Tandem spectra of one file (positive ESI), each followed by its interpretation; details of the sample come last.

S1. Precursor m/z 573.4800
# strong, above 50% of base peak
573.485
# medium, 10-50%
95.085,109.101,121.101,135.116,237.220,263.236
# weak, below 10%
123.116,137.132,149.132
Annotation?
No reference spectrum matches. Formula candidates: C32H65N2O6+, score 0.49. Fragments with one fitting formula: 149.132 C11H17+, 137.132 C10H17+, 135.116 C10H15+, 123.116 C9H15+, 121.101 C9H13+, 109.101 C8H13+, 95.085 C7H11+. Eluted at 69.0 min.

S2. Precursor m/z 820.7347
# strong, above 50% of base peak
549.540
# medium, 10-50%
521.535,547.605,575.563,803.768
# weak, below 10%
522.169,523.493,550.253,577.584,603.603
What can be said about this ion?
Ion formula probably C51H98NO6+. Eluted at 68.7 min.

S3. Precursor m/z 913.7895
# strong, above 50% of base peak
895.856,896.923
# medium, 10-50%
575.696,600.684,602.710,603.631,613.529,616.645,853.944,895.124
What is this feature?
Ion formula probably C57H105N2O6+. Another ion of the same compound would help confirm this. Eluted at 69.0 min.

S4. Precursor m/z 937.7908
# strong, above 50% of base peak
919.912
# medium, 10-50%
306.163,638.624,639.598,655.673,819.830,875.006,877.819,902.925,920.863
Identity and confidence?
Ion formula probably C59H105N2O6+. Another ion of the same compound would help confirm this. Eluted at 68.3 min.

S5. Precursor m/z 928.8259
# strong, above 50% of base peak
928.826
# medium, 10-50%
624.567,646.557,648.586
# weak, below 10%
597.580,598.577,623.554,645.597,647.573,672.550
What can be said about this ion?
Ion formula probably C59H110NO6+. Eluted at 68.9 min.

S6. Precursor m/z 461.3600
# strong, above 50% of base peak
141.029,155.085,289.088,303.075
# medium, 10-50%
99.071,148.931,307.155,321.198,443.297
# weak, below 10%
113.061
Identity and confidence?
The ion is C29H49O4+. This scan alone may not settle the call. Some main peaks are unassigned, so the spectrum may be mixed. Eluted at 68.6 min.

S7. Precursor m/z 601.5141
# strong, above 50% of base peak
95.085 [C7H11+],109.101 [C8H13+],121.101 [C9H13+],601.516 [C39H69O4+ (precursor)]
# medium, 10-50%
93.070 [C7H9+],97.101 [C7H13+],123.116 [C9H15+],135.116 [C10H15+],149.132 [C11H17+],263.236 [C18H31O+]
Which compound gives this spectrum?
Likely formula C39H70O5 ([M+H-H2O]+, ion C39H69O4+). Eluted at 69.1 min.

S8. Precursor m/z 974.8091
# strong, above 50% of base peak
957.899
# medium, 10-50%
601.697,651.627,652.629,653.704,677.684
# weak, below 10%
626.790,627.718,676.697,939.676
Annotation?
Ion formula probably C63H108NO6+. Eluted at 68.6 min.

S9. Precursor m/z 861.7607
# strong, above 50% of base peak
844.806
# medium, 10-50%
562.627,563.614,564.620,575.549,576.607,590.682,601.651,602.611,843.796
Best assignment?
Ion formula probably C53H101N2O6+. Another ion of the same compound would help confirm this. Eluted at 68.7 min.

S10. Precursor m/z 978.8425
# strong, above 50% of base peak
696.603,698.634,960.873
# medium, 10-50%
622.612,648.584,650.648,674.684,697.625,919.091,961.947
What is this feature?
The ion is C63H112NO6+. Eluted at 68.5 min.

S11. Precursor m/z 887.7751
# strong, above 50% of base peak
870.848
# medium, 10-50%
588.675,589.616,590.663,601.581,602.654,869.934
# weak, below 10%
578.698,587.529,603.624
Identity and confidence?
Ion formula probably C55H103N2O6+. Another ion of the same compound would help confirm this. Eluted at 68.9 min.

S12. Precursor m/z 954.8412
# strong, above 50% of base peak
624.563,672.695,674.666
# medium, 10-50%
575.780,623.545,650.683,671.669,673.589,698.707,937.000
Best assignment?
Ion formula probably C61H112NO6+. Eluted at 69.0 min.

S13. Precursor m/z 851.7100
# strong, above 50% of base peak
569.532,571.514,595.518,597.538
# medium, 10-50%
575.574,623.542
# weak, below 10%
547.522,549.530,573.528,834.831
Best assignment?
Ion formula probably C53H96NaO6+. This scan alone may not settle the call. Eluted at 68.9 min.

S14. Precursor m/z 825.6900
# strong, above 50% of base peak
543.514 [C37H67O2+],569.531,571.539 [C37H72NaO2+],597.575
# medium, 10-50%
549.589
# weak, below 10%
551.561,552.578,572.500,575.572,625.583 [C41H78NaO2+]
What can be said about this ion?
Likely formula C51H94O6 ([M+Na]+, ion C51H94NaO6+). Likely class: Glycerolipids. This scan alone may not settle the call. Eluted at 68.8 min.

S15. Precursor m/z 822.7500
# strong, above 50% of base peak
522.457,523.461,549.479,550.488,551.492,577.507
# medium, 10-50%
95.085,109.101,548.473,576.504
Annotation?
The ion is C51H100NO6+. Eluted at 68.6 min.

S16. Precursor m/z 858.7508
# strong, above 50% of base peak
561.551,573.521 [C38H69O3+],587.544,841.753 [C54H99NO5+•]
# medium, 10-50%
559.544 [C38H71O2+],599.540 [C40H71O3+],601.573 [C37H77O5+],823.799
# weak, below 10%
575.542,603.563
Annotation?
Ion formula probably C54H100NO6+. This scan alone may not settle the call. Eluted at 68.5 min.

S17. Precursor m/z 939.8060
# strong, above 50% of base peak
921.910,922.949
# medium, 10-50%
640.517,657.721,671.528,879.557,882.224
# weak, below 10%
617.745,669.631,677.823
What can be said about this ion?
The ion is C59H107N2O6+. Another ion of the same compound would help confirm this. Eluted at 69.1 min.

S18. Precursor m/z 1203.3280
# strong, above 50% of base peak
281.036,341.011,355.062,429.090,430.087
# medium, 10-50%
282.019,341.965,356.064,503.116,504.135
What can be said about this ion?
Likely siloxane background ion. This scan alone may not settle the call. Eluted at 68.8 min.

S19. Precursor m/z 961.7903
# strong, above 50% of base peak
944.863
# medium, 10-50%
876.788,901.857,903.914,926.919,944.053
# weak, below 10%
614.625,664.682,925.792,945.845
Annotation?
Ion formula probably C61H105N2O6+. Another ion of the same compound would help confirm this. Some main peaks are unassigned, so the spectrum may be mixed. Eluted at 68.5 min.

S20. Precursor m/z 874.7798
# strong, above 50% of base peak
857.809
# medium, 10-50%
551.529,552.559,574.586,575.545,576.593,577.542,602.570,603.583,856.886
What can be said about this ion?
The ion is C55H104NO6+. This scan alone may not settle the call. Eluted at 68.8 min.

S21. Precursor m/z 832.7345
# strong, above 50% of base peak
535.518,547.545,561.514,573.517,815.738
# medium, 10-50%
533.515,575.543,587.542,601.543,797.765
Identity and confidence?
Ion formula probably C52H98NO6+. Eluted at 68.4 min.

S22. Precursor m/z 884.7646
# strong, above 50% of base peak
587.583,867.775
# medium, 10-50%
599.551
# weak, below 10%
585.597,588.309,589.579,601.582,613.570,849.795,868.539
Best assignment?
Ion formula probably C56H102NO6+. Eluted at 68.7 min.

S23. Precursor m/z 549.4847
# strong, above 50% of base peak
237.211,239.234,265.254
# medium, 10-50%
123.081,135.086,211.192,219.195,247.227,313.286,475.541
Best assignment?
The ion is C35H65O4+. This scan alone may not settle the call. Eluted at 68.7 min.

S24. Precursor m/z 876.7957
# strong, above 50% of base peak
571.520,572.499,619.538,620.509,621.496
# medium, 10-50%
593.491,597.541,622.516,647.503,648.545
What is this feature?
Ion formula probably C55H106NO6+. Eluted at 68.8 min.

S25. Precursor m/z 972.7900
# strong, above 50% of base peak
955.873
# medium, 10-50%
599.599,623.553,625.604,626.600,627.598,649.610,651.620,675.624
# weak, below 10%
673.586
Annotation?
Ion formula probably C63H106NO6+. This scan alone may not settle the call. Eluted at 68.5 min.

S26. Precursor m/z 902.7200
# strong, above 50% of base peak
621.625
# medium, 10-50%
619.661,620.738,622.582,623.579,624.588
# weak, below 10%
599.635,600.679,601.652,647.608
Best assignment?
Ion formula probably C58H96NO6+. This scan alone may not settle the call. Eluted at 68.5 min.

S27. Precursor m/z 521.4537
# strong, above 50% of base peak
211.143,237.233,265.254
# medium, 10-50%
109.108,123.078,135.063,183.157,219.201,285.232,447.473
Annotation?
The ion is C33H61O4+. This scan alone may not settle the call. Some main peaks are unassigned, so the spectrum may be mixed. Eluted at 68.8 min.

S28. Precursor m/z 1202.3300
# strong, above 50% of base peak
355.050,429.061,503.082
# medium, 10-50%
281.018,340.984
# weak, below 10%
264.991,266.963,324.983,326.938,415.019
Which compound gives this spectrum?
Likely siloxane background ion. This scan alone may not settle the call. Eluted at 68.8 min.

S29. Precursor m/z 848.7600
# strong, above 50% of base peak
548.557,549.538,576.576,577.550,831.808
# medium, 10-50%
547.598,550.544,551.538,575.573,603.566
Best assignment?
Ion formula probably C53H102NO6+. This scan alone may not settle the call. Eluted at 68.8 min.

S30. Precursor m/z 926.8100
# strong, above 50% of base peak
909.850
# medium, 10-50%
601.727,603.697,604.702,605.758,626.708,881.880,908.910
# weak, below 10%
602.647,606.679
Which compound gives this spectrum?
Ion formula probably C59H108NO6+. Some main peaks are unassigned, so the spectrum may be mixed. Eluted at 69.1 min.

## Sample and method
Source: Mus musculus
MS platform: LTQ Orbitrap Velos
Material: lung
Time: 1 days
Method: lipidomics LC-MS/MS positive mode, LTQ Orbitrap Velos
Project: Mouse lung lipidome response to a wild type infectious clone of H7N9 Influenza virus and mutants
